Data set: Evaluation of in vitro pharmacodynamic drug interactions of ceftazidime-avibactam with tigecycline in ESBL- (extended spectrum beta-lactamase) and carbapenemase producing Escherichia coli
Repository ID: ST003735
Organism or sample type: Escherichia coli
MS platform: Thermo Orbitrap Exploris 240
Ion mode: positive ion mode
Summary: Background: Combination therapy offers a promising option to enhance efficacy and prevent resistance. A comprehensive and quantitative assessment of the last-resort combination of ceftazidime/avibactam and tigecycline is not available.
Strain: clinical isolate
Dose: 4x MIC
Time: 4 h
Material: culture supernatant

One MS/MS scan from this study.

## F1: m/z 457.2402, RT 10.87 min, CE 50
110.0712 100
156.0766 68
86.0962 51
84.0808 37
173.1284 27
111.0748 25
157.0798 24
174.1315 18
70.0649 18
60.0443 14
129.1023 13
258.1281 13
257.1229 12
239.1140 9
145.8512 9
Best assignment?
Best ion formula, uncertain: C19H33N6O7+.
